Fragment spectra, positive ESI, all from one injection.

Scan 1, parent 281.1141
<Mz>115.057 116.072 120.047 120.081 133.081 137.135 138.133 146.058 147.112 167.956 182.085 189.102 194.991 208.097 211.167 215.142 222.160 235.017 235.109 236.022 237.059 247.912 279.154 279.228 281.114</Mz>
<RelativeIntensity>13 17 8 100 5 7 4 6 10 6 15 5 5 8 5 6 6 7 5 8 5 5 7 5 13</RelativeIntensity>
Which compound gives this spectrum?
Tentative composition C13H17N2O5+. RT 1.4 min.
Chance of each structure for C13H16N2O5 [M+H]+: H-phe-asp-oh, NC(Cc1ccccc1)C(=O)NC(CC(=O)O)C(=O)O 39% | none of these 61%
Peak assignments: 120.081: C8H10N+ (C5H7NO5 lost) | 189.102: C11H13N2O+ (C2H4O4 lost) | 208.097: C11H14NO3+ (C2H3NO2 lost) | 235.109: C12H15N2O3+ (CH2O2 lost) | 281.114: C13H17N2O5+ (precursor)

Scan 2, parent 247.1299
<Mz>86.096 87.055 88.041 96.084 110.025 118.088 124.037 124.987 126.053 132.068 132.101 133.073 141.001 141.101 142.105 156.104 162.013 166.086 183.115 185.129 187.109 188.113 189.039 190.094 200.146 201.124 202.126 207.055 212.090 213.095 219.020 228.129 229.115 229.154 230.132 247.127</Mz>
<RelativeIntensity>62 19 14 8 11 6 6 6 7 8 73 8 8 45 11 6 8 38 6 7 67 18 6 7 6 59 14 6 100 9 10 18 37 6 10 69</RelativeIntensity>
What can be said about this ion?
Tentatively aspartylleucine, CC(C)CC(NC(=O)C(N)CC(=O)O)C(=O)O or a related isomer (C10H18N2O5, [M+H]+). Class: Carboxylic acids and derivatives. RT 1.4 min.
Chance of each structure for C10H18N2O5 [M+H]+: aspartylleucine, CC(C)CC(NC(=O)C(N)CC(=O)O)C(=O)O 59% | Asp-Ile, CCC(C)C(NC(=O)C(N)CC(=O)O)C(=O)O 11% | none of these 30%
Peak assignments: 86.096: C5H12N+ (C5H7NO5 lost) | 87.055: C3H7N2O+ (C7H12O4 lost) | 141.101: C7H13N2O+ (C3H6O4 lost) | 166.086: C9H12NO2+ (CH7NO3 lost) | 185.129: C9H17N2O2+ (CH2O3 lost) | 187.109: C8H15N2O3+ (C2H4O2 lost) | 201.124: C9H17N2O3+ (CH2O2 lost) | 212.090: C10H14NO4+ (H2O + NH3 lost) | 247.127: C10H19N2O5+ (precursor)

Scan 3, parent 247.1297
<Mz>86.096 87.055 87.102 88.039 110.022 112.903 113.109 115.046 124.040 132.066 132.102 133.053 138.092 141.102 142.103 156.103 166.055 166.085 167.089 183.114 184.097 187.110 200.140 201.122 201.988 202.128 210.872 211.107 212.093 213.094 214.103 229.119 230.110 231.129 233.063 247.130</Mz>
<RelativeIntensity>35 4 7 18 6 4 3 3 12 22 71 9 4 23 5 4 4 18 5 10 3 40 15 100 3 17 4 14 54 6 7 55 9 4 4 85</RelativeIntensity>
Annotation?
Tentatively aspartylleucine, CC(C)CC(NC(=O)C(N)CC(=O)O)C(=O)O or a related isomer (C10H18N2O5, [M+H]+). Class: Carboxylic acids and derivatives. RT 1.4 min.
Chance of each structure for C10H18N2O5 [M+H]+: aspartylleucine, CC(C)CC(NC(=O)C(N)CC(=O)O)C(=O)O 60% | Asp-Ile, CCC(C)C(NC(=O)C(N)CC(=O)O)C(=O)O 11% | none of these 29%
Peak assignments: 86.096: C5H12N+ (C5H7NO5 lost) | 88.039: C3H6NO2+ (C7H13NO3 lost) | 132.066: C5H10NO3+ (C5H9NO2 lost) | 132.102: C6H14NO2+ (C4H5NO3 lost) | 141.102: C7H13N2O+ (C3H6O4 lost) | 183.114: C9H15N2O2+ (CH2O2 + H2O lost) | 201.122: C9H17N2O3+ (CH2O2 lost) | 211.107: C10H15N2O3+ (2 H2O lost) | 212.093: C10H14NO4+ (H2O + NH3 lost) | 247.130: C10H19N2O5+ (precursor)

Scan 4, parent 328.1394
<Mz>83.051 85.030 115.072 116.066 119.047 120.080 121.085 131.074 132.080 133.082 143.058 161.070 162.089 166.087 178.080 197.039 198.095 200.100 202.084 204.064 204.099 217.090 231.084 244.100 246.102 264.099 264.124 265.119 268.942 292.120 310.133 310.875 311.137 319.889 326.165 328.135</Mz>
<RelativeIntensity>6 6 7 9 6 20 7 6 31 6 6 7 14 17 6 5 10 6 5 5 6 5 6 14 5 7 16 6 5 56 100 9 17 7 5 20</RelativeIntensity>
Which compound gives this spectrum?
C15H22NO7+; most likely C15H21NO7 as [M+H]+. No structure assigned. RT 1.4 min.

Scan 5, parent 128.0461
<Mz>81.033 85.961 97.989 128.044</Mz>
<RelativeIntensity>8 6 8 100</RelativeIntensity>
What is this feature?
Ion formula C4H6N3O2+; adduct and structure open. Possibly formed in the source. RT 1.6 min.

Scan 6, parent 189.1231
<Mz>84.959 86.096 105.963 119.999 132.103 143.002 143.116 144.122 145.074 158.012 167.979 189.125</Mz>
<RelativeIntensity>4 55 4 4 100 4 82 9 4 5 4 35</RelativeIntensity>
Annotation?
Likely Gly-Leu, CC(C)CC(NC(=O)CN)C(=O)O or a close isomer (C8H16N2O3, [M+H]+). Class: Carboxylic acids and derivatives. This scan alone may not settle the call. RT 1.8 min.
Chance of each structure for C8H16N2O3 [M+H]+: Gly-Leu, CC(C)CC(NC(=O)CN)C(=O)O 71% | Gly-Ile, CCC(C)C(NC(=O)CN)C(=O)O 3% | none of these 26%
Peak assignments: 86.096: C5H12N+ (C3H5NO3 lost) | 132.103: C6H14NO2+ (C2H3NO lost) | 189.125: C8H17N2O3+ (precursor)

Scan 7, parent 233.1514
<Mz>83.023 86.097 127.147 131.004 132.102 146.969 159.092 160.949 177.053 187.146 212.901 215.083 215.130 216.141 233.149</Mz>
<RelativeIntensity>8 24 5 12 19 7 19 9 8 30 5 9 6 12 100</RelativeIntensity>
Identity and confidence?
Mass differences fit CH2O2 to 187.146. Low-mass fragments fit 132.102 C6H14NO2+, 127.147 C9H19+. RT 1.9 min.

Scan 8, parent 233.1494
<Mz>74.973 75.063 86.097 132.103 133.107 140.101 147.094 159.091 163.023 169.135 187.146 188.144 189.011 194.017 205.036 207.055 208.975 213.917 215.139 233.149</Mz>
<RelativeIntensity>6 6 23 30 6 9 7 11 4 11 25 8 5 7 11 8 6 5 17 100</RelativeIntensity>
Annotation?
C10H21N2O4+; most likely C10H20N2O4 as [M+H]+. No structure assigned. RT 1.9 min.

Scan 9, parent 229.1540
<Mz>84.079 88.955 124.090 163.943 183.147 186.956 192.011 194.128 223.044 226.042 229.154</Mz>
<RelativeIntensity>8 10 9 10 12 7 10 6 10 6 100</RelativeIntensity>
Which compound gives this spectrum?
Ion formula C11H21N2O3+; adduct and structure open. This scan alone may not settle the call. RT 1.9 min.

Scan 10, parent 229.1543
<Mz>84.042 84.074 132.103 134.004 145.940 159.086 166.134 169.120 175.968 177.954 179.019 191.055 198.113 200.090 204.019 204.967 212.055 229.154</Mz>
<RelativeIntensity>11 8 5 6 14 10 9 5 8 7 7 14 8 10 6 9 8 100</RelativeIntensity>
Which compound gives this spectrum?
Tentative composition C11H21N2O3+. This scan alone may not settle the call. RT 1.9 min.

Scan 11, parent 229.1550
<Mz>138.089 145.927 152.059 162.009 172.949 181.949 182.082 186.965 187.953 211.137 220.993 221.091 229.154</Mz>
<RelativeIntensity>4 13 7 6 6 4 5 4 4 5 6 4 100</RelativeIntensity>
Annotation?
Tentative composition C11H21N2O3+. This scan alone may not settle the call. RT 2.0 min.

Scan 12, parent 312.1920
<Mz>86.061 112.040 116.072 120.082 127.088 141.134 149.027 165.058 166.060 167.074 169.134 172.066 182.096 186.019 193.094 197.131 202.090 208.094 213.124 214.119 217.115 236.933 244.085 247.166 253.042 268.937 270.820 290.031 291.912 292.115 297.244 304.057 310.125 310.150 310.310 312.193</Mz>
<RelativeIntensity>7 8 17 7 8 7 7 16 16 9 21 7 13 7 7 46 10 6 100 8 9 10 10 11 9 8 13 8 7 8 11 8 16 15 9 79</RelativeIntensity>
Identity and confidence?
Tentatively Val-pro-pro, CC(C)C(N)C(=O)N1CCCC1C(=O)N1CCCC1C(=O)O or a related isomer (C15H25N3O4, [M+H]+). RT 2.1 min.
Chance of each structure for C15H25N3O4 [M+H]+: Val-pro-pro, CC(C)C(N)C(=O)N1CCCC1C(=O)N1CCCC1C(=O)O 62% | none of these 38%
Peak assignments: 86.061: C4H8NO+ | 112.040: C5H6NO2+ | 120.082: C8H10N+ (C7H16N2O4 lost) | 165.058: C12H7N+• | 166.060: C7H8N3O2+ (C8H18O2 lost) | 169.134: C9H17N2O+ (C6H9NO3 lost) | 182.096: C13H12N+ (C2H14N2O4 lost) | 213.124: C10H17N2O3+ (C5H9NO lost) | 247.166: C11H23N2O4+ (C4H3N lost) | 312.193: C15H26N3O4+ (precursor)

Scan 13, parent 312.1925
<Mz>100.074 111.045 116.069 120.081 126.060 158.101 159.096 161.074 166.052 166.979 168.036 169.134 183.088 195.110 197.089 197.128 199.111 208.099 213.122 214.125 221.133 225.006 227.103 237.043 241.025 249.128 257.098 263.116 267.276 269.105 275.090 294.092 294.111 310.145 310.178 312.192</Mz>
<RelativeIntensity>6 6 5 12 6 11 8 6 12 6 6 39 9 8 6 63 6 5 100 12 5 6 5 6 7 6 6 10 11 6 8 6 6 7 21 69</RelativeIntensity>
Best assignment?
Tentative composition C15H26N3O4+. RT 2.1 min.

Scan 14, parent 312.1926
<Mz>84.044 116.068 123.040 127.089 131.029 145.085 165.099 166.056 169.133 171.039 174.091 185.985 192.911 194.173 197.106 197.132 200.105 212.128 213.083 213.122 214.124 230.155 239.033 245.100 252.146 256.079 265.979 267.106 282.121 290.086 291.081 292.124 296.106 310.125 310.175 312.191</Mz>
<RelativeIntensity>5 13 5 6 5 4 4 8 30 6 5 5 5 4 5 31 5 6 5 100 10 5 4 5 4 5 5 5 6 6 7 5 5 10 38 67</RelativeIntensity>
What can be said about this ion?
Tentatively Val-pro-pro, CC(C)C(N)C(=O)N1CCCC1C(=O)N1CCCC1C(=O)O or a related isomer (C15H25N3O4, [M+H]+). RT 2.1 min.
Chance of each structure for C15H25N3O4 [M+H]+: Val-pro-pro, CC(C)C(N)C(=O)N1CCCC1C(=O)N1CCCC1C(=O)O 63% | none of these 37%
Peak assignments: 84.044: C4H6NO+ | 123.040: C2H7N2O4+ (C13H19N lost) | 145.085: C7H13O3+ (C8H13N3O lost) | 169.133: C9H17N2O+ (C6H9NO3 lost) | 171.039: C6H7N2O4+ (C9H19N lost) | 197.106: C13H13N2+ (C2H13NO4 lost) | 212.128: C11H18NO3+ (C4H8N2O lost) | 213.122: C10H17N2O3+ (C5H9NO lost) | 312.191: C15H26N3O4+ (precursor)

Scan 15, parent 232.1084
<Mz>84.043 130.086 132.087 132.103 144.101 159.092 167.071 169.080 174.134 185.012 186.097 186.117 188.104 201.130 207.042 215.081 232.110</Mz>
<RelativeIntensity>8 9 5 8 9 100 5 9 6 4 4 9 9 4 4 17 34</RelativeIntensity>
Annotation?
Tentative composition C12H14N3O2+. RT 2.1 min.
Peak assignments: 84.043: C4H6NO+ (C8H8N2O lost) | 159.092: C10H11N2+ (C2H3NO2 lost) | 215.081: C12H11N2O2+ (NH3 lost) | 232.110: C12H14N3O2+ (precursor)

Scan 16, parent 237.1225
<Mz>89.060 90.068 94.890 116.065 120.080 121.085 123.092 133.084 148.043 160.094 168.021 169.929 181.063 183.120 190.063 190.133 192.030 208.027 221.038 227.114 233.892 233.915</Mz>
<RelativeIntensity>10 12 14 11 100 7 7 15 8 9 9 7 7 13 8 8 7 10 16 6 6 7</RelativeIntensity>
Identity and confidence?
Low-mass fragments fit 123.092 C7H11N2+, 120.080 C8H10N+, 89.060 C4H9O2+. Possible markers: 120.080 (phenylalanine immonium). RT 2.1 min.

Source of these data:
Species: Homo sapiens
Mass spectrometer: maXis impact HD
Study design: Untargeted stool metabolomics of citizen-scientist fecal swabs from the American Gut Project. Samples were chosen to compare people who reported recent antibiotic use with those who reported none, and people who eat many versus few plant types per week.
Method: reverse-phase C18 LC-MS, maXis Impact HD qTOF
Material: stool (fecal swab)
Extract: 90% ethanol-water
Data set: American Gut Phase 1 - Metabolomics
